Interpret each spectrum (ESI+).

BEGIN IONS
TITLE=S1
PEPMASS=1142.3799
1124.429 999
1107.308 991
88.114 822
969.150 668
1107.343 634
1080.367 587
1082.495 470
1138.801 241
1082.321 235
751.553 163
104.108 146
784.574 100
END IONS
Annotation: Losses from the precursor: H2O + NH3 to 1107.343. Low-mass fragments fit 104.108 C5H14NO+, 88.114 C5H14N+. Formula: undetermined. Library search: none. Observed at 460 s.

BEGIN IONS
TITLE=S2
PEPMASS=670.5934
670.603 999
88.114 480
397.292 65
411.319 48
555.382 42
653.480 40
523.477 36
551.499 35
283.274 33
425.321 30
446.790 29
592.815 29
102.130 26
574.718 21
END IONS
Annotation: Best ion formula, uncertain: C40H80NO6+. Another ion of the same compound would help confirm this. Observed at 468 s.

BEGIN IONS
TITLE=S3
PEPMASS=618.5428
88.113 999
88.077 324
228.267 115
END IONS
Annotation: Best ion formula, uncertain: C37H73NNaO4+. Another ion of the same compound would help confirm this. Observed at 491 s.
Fragment ions: 228.267 = C15H34N+; 88.113 = C5H14N+; 88.077 = C4H10NO+

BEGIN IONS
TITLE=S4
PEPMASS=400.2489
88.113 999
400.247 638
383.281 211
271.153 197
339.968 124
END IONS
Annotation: Low-mass fragments fit 88.113 C5H14N+. Candidate ion formulas, none certain: C21H38NO4S+ (score 0.17, explains 44%). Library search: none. Observed at 580 s.

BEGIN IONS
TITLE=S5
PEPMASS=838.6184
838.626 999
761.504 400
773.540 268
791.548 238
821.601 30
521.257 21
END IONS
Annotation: Best ion formula, uncertain: C46H89KNO9+. Another ion of the same compound would help confirm this. Observed at 581 s.

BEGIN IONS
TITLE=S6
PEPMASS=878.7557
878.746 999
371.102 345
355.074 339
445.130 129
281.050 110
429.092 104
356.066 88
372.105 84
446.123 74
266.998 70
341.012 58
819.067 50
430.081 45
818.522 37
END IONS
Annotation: Likely siloxane background ion. Observed at 592 s.

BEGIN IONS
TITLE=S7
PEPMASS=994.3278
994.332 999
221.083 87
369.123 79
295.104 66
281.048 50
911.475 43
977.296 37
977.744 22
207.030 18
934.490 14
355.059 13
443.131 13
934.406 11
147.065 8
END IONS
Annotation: Likely siloxane background ion. Observed at 595 s.

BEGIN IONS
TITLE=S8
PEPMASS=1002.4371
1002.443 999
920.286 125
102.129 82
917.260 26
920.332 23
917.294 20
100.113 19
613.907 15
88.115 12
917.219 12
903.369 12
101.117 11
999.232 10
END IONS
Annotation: Low-mass fragments fit 102.129 C6H16N+, 100.113 C6H14N+. Formula: undetermined. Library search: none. Observed at 630 s.

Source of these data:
Sample: material: lipid standards; run type: standard
Project: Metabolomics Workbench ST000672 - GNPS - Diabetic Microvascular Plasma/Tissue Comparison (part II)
